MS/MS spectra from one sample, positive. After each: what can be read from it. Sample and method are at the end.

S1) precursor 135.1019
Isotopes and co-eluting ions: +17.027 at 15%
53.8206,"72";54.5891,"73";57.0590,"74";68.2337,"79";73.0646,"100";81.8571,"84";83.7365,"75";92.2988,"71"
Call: Composition C6H15O3+; not identified further. A better scan would help confirm this. Much of the strong signal is not assigned to this ion. Elutes at 743 s. Energy setting: 30.

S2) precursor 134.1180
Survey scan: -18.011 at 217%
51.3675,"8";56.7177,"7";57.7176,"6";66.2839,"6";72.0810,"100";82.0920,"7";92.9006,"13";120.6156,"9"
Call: Likely formula C6H15NO2 ([M+H]+, ion C6H16NO2+). Elutes at 744 s. Energy setting: 30.
Peak formulas, by exact mass: 72.0810 = C4H10N+ (loss of C2H6O2)
Chance of each structure for C6H15NO2 [M+H]+: 2-(2-(Dimethylamino)ethoxy)ethanol, CN(C)CCOCCO: 23% | 2-(3-amino-2-methylpropoxy)ethanol, CC(CN)COCCO: 4% | not listed: 73%

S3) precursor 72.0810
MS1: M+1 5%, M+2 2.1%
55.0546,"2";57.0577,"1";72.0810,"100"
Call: Composition C4H10N+; not identified further. Elutes at 744 s. Energy setting: 30.
Peak formulas, by exact mass: 55.0546 = C4H7+ (loss of NH3) | 72.0810 = C4H10N+ precursor

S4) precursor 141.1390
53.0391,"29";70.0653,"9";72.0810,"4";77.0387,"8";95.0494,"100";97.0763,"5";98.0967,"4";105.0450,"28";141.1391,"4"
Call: Likely formula C8H16N2 ([M+H]+, ion C8H17N2+). Much of the strong signal is not assigned to this ion. The spectrum may be mixed. Elutes at 746 s. Energy setting: 30.

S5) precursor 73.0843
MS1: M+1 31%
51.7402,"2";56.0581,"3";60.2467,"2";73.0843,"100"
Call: Composition C4H10N+; not identified further. What was isolated is the M+1 isotope of that ion. Elutes at 746 s. Energy setting: 30.

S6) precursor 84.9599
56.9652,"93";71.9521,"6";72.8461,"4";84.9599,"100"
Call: Likely inorganic or metal-containing ion. A better scan would help confirm this. Elutes at 747 s. Energy setting: 30.

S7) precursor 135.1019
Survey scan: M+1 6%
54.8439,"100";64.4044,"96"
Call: Tentative composition C6H15O3+. A better scan would help confirm this. Much of the strong signal is not assigned to this ion. Elutes at 747 s. Energy setting: 30.

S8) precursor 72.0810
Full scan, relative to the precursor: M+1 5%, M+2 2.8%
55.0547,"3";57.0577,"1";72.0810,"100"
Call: Likely formula C4H9N ([M+H]+, ion C4H10N+). Elutes at 747 s. Energy setting: 30.
Peak formulas, by exact mass: 55.0547 = C4H7+ (loss of NH3) | 72.0810 = C4H10N+ precursor
Chance of each structure: Pyrrolidine, C1CCNC1 as [M+H]+: 25% | 1-amino-2-methylpropan-2-ol, CC(C)(O)CN as [M+H-H2O]+: 5% | not listed: 70%

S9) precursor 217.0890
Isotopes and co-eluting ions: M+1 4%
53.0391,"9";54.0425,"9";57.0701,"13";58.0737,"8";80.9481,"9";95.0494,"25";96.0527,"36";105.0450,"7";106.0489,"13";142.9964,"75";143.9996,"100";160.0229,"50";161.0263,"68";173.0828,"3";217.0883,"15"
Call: Reads as magnesium adduct ion (MgC4H16N3O4Na+). Elutes at 748 s. Energy setting: 30.

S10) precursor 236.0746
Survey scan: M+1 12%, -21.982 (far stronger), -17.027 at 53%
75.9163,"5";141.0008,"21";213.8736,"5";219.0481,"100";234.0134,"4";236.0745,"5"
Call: Tentative composition C12H14NO2S+. Elutes at 749 s. Energy setting: 30.
Peak formulas, by exact mass: 141.0008 = C6H5O2S+ (loss of C6H9N) | 219.0481 = C12H11O2S+ (loss of NH3) | 236.0745 = C12H14NO2S+ precursor

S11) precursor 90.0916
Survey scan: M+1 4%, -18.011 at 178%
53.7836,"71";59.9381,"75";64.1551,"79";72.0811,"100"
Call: Likely formula C4H11NO ([M+H]+, ion C4H12NO+). Much of the strong signal is not assigned to this ion. Elutes at 749 s. Energy setting: 30.

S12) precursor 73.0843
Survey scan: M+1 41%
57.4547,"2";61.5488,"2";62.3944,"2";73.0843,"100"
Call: Composition C4H10N+; not identified further. What was isolated is the M+1 isotope of that ion. Elutes at 749 s. Energy setting: 30.

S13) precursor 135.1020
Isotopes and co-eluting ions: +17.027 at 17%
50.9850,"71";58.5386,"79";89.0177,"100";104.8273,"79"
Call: Composition C6H15O3+; not identified further. A better scan would help confirm this. Much of the strong signal is not assigned to this ion. Elutes at 750 s. Energy setting: 30.

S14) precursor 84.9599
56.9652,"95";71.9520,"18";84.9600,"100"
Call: Likely inorganic or metal-containing ion. Elutes at 750 s. Energy setting: 30.

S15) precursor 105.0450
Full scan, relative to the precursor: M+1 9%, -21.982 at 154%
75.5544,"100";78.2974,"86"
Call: Tentative composition C6H5N2+. Possibly formed in the source. Much of the strong signal is not assigned to this ion. Elutes at 751 s. Energy setting: 30.

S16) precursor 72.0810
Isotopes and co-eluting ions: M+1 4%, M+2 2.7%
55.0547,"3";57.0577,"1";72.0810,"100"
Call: Composition C4H10N+; not identified further. Elutes at 751 s. Energy setting: 30.
Peak formulas, by exact mass: 55.0547 = C4H7+ (loss of NH3) | 72.0810 = C4H10N+ precursor

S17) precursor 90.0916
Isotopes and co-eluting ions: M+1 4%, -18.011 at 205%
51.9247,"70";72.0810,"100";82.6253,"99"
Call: Composition C4H12NO+; not identified further. A better scan would help confirm this. Elutes at 753 s. Energy setting: 30.

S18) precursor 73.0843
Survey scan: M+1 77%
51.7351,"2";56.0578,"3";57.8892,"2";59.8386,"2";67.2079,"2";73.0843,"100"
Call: Composition C4H10N+; not identified further. What was isolated is the M+1 isotope of that ion. Elutes at 753 s. Energy setting: 30.

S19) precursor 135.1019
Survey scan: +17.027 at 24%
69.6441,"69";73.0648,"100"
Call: Likely formula C6H14O3 ([M+H]+, ion C6H15O3+). A better scan would help confirm this. Elutes at 753 s. Energy setting: 30.
Peak formulas, by exact mass: 73.0648 = C4H9O+ (loss of C2H6O2)
Chance of each structure for C6H14O3 [M+H]+: 2-(2-Ethoxyethoxy)ethanol, CCOCCOCCO: 29% | not listed: 71%

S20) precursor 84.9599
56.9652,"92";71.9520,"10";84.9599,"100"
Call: Likely inorganic or metal-containing ion. A better scan would help confirm this. Elutes at 754 s. Energy setting: 30.

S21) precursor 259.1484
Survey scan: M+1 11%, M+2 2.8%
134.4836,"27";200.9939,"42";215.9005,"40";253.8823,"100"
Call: Likely inorganic or metal-containing ion. A better scan would help confirm this. Elutes at 754 s. Energy setting: 30.

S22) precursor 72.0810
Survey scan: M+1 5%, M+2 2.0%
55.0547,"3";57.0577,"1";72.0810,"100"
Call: Composition C4H10N+; not identified further. Elutes at 754 s. Energy setting: 30.
Peak formulas, by exact mass: 55.0547 = C4H7+ (loss of NH3) | 72.0810 = C4H10N+ precursor

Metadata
Organism: Homo sapiens
Acquired on: Thermo Q Exactive Plus Orbitrap
Run details: material: jejunum lumen supernatant; time: time point 2; method: HILIC, positive mode; factor: Time point 2
Dataset: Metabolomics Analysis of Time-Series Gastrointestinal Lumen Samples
